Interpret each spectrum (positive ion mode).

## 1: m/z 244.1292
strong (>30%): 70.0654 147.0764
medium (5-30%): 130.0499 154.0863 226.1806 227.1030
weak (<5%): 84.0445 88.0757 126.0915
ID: Likely Pro-Gln, NC(=O)CCC(NC(=O)C1CCCN1)C(=O)O or a close isomer (C10H17N3O4, [M+H]+). Class: Carboxylic acids and derivatives. Estimated probability 0.82. Retention time: 2.5 min.
Ranked candidates for C10H17N3O4 [M+H]+: Pro-Gln, NC(=O)CCC(NC(=O)C1CCCN1)C(=O)O: 0.82; something else: 0.18
Fragment ions: 70.0654 = C4H8N+ (C6H10N2O4 lost); 126.0915 = C7H12NO+ (C3H6N2O3 lost); 130.0499 = C5H8NO3+ (C5H10N2O lost); 147.0764 = C5H11N2O3+ (C5H7NO lost); 154.0863 = C8H12NO2+ (C2H6N2O2 lost); 227.1030 = C10H15N2O4+ (NH3 lost)

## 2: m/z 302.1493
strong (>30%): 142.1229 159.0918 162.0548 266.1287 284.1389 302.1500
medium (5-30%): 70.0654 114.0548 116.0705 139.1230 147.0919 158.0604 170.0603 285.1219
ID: Likely trp-pro, NC(Cc1c[nH]c2ccccc12)C(=O)N1CCCC1C(=O)O or a close isomer (C16H19N3O3, [M+H]+). Estimated probability 0.75. Retention time: 2.5 min.
Ranked candidates for C16H19N3O3 [M+H]+: trp-pro, NC(Cc1c[nH]c2ccccc12)C(=O)N1CCCC1C(=O)O: 0.75; O=CC(Cc1c[nH]c2ccccc12)NC(=O)C1CCCN1O: 0.03; NC(Cc1cc2ccccc2[nH]1)C(=O)N1CCCC1C(=O)O: 0.03; NC(Cc1c[nH]c2ccccc12)C(=O)OC(=O)C1CCCN1: 0.03; something else: 0.16
Fragment ions: 70.0654 = C4H8N+; 114.0548 = C5H8NO2+ (C11H12N2O lost); 116.0705 = C5H10NO2+ (C11H10N2O lost); 139.1230 = C8H15N2+ (C8H5NO3 lost); 142.1229 = C8H16NO+ (C8H4N2O2 lost); 147.0919 = C9H11N2+ (C7H9NO3 lost); 158.0604 = C10H8NO+ (C6H12N2O2 lost); 159.0918 = C10H11N2+ (C6H9NO3 lost); 162.0548 = C9H8NO2+ (C7H12N2O lost); 170.0603 = C11H8NO+ (C5H12N2O2 lost); 266.1287 = C16H16N3O+ (2 H2O lost); 284.1389 = C16H18N3O2+ (H2O lost); 302.1500 = C16H20N3O3+ precursor

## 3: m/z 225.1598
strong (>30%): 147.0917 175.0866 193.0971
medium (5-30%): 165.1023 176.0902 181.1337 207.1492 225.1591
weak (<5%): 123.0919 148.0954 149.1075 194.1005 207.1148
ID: Best ion formula, uncertain: C12H21N2O2+. Retention time: 2.5 min.

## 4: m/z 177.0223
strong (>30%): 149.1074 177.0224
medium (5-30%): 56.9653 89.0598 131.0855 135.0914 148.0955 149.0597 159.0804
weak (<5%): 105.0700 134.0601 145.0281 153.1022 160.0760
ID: Low-mass fragments fit 89.0598 C4H9O2+. Retention time: 2.5 min.

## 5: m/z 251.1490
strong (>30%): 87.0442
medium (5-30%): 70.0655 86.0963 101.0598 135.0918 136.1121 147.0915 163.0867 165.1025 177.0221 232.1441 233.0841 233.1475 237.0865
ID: Best ion formula, uncertain: C11H23O6+. This scan alone may not settle the call. Estimated probability 0.86. Retention time: 2.5 min.
Fragment ions: 87.0442 = C4H7O2+ (C7H16O4 lost); 101.0598 = C5H9O2+ (C6H14O4 lost)

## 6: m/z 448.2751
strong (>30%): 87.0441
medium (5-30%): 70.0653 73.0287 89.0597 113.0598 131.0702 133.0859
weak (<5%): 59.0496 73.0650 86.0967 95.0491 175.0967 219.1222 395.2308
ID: Best ion formula, uncertain: C18H42NO11+. Estimated probability 0.66. Retention time: 2.5 min.
Fragment ions: 73.0287 = C3H5O2+; 87.0441 = C4H7O2+; 89.0597 = C4H9O2+; 113.0598 = C6H9O2+; 131.0702 = C6H11O3+; 133.0859 = C6H13O3+; 175.0967 = C8H15O4+; 219.1222 = C10H19O5+

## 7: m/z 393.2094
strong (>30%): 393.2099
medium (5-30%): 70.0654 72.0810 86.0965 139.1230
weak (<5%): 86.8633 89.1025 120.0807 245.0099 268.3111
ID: Low-mass fragments fit 139.1230 C8H15N2+, 120.0807 C8H10N+, 86.0965 C5H12N+, 72.0810 C4H10N+, 70.0654 C4H8N+. Formula candidates: C14H29N6O7+ (68% of fragment height). Retention time: 2.5 min.

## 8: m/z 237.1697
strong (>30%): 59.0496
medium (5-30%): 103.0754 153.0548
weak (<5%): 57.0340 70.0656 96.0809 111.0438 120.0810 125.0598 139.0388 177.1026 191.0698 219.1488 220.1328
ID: Ion C11H25O5+, likely [M+H]+ of C11H24O5; structure open. Class: Organooxygen compounds. This scan alone may not settle the call. Estimated probability 0.91. Retention time: 2.5 min.
Ranked candidates for C11H24O5 [M+H]+: COCCOCCCOCCOCCOC (in silico): 0.08; COCCOCCOCC(C)OCCOC (in silico): 0.06; 1-[1-[2-(2-methoxyethoxy)ethoxy]propan-2-yloxy]propan-2-ol, COCCOCCOCC(C)OCC(C)O: 0.03; something else: 0.83
Fragment ions: 59.0496 = C3H7O+ (C8H18O4 lost); 103.0754 = C5H11O2+ (C6H14O3 lost); 111.0438 = C6H7O2+ (C5H18O3 lost); 125.0598 = C7H9O2+ (C4H16O3 lost)

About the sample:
Organism: Homo sapiens
Mass spectrometer: Q Exactive
Time: 19:00 h
Extract: 80% methanol
Material: saliva
Study: SEED - Saliva Dataset
